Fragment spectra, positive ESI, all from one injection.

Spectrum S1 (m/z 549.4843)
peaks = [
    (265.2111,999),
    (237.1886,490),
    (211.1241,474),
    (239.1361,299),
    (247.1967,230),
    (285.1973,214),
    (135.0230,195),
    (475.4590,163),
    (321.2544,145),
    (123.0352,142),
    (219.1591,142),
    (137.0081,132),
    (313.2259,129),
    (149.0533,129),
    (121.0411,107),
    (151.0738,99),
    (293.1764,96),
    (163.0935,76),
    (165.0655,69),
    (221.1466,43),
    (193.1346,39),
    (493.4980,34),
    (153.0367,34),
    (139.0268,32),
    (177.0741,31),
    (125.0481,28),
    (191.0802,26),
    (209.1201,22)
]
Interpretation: Composition C35H65O4+; not identified further. A better scan would help confirm this. Observed at 27.5 min.

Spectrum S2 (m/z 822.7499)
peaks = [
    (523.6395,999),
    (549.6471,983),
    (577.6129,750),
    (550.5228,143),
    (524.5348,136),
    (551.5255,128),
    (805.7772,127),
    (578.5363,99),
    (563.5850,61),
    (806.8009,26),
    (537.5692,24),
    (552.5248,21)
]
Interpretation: Tentative composition C51H100NO6+. Observed at 27.4 min.

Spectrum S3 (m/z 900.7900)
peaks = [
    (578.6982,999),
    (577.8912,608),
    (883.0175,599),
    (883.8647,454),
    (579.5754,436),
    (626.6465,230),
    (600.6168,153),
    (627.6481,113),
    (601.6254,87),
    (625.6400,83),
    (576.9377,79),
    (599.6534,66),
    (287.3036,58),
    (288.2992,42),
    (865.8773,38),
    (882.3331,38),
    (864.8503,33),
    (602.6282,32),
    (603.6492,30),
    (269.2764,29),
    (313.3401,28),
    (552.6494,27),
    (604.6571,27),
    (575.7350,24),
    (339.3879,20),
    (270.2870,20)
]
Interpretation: Tentative composition C57H104NO6+. What was isolated is the M+2 isotope of that ion. Observed at 27.4 min.

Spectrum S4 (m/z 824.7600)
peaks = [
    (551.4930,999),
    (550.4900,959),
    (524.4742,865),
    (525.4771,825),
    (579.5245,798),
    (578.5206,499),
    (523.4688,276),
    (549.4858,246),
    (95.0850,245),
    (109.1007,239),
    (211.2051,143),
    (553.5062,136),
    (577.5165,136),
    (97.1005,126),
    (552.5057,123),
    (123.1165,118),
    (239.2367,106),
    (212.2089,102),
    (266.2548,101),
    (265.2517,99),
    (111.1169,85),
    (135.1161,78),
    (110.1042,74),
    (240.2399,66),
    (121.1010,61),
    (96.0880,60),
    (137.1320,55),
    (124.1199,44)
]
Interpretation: Low-mass fragments fit 109.1007 C8H13+, 97.1005 C7H13+, 95.0850 C7H11+. Observed at 27.5 min.

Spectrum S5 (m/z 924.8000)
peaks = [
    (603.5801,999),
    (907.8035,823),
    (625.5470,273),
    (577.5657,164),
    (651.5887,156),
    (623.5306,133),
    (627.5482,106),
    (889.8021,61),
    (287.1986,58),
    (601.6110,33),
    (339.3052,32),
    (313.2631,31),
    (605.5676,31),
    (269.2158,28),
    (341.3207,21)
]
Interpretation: Composition C59H106NO6+; not identified further. A better scan would help confirm this. Observed at 27.5 min.

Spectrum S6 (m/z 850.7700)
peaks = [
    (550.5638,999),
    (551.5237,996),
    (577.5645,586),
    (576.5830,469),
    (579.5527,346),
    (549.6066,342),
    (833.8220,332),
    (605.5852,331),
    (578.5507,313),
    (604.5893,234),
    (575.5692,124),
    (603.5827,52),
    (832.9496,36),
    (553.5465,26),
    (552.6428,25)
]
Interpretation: Tentative composition C53H102NO6+. What was isolated is the M+2 isotope of that ion. Observed at 27.5 min.

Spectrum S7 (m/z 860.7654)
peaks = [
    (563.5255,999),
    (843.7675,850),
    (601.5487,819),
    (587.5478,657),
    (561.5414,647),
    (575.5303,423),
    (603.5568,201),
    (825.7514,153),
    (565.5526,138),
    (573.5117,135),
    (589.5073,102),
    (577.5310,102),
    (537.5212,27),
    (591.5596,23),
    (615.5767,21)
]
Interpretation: Tentative composition C54H102NO6+. Observed at 27.4 min.

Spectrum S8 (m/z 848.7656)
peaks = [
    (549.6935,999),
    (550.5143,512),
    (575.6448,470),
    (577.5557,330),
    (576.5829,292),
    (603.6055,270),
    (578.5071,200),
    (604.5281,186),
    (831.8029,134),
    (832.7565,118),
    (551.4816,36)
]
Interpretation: Tentative composition C53H102NO6+. Observed at 27.4 min.

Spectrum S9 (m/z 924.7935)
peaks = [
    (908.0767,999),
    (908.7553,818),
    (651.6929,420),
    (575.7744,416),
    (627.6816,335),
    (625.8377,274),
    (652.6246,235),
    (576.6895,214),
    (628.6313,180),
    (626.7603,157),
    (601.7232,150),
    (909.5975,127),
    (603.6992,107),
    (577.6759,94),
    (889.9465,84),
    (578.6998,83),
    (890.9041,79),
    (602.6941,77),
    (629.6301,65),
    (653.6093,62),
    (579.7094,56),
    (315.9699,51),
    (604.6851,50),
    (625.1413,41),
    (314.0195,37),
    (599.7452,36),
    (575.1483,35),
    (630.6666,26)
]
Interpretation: Tentative composition C59H106NO6+. A better scan would help confirm this. Some main peaks are unassigned, so the spectrum may be mixed. Observed at 27.3 min.

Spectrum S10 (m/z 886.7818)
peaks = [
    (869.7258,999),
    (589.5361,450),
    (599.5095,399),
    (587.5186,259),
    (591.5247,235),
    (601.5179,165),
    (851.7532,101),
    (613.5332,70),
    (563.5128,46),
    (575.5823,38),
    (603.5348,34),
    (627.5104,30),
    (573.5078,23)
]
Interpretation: Composition C56H104NO6+; not identified further. Observed at 27.5 min.

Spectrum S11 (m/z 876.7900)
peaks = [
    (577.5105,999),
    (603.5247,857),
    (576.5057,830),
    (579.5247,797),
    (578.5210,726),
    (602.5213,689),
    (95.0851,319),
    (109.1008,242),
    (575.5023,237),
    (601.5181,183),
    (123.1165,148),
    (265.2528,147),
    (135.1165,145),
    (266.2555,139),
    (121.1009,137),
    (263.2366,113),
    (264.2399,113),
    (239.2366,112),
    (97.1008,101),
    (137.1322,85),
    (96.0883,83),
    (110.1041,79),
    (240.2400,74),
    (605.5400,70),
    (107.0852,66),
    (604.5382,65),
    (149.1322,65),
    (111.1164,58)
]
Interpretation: Tentative composition C55H104NO6+. What was isolated is the M+2 isotope of that ion. Observed at 27.5 min.

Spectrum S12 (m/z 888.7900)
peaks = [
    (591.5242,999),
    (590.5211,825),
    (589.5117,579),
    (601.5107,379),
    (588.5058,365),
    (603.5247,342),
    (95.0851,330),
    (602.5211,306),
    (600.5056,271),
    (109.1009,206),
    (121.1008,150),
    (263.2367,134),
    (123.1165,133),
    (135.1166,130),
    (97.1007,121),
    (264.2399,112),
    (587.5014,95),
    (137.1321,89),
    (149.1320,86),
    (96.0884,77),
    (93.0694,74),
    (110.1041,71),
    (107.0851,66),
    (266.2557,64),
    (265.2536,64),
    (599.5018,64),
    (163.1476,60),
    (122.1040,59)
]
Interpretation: Tentative composition C56H104NO6+. What was isolated is the M+2 isotope of that ion. Observed at 27.3 min.

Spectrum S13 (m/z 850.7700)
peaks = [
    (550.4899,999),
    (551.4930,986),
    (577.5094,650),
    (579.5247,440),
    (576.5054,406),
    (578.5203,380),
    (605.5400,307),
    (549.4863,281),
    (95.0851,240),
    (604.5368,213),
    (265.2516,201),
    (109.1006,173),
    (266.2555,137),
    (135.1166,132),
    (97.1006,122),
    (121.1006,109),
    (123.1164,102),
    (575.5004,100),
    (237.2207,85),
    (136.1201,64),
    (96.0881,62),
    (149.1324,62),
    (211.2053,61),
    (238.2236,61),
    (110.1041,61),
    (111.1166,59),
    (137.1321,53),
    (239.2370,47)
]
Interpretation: Tentative composition C53H102NO6+. What was isolated is the M+2 isotope of that ion. Observed at 27.5 min.

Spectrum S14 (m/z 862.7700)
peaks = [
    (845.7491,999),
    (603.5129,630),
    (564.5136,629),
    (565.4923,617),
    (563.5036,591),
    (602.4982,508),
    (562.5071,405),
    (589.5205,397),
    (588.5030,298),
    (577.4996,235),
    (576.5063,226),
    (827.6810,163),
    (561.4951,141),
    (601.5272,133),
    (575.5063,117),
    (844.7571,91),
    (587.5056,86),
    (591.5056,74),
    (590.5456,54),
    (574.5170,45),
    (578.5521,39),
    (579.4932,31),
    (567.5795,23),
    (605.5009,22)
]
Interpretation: Tentative composition C54H102NO6+. What was isolated is the M+2 isotope of that ion. Observed at 27.3 min.

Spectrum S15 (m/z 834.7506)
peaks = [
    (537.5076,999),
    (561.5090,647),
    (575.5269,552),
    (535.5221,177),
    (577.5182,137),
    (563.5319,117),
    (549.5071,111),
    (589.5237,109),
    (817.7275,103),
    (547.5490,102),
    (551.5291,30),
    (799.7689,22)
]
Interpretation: Mass differences fit NH3 to 817.7275. Tentative composition C52H100NO6+. Observed at 27.4 min.

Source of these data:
Organism or sample type: Homo sapiens
Acquired on: LTQ Velos ETD
Study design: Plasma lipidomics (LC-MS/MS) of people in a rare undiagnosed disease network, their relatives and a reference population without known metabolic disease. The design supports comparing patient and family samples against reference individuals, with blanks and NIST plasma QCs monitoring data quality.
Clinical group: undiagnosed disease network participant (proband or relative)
Material: blood plasma
Method: LC-MS/MS lipidomics positive mode
Study: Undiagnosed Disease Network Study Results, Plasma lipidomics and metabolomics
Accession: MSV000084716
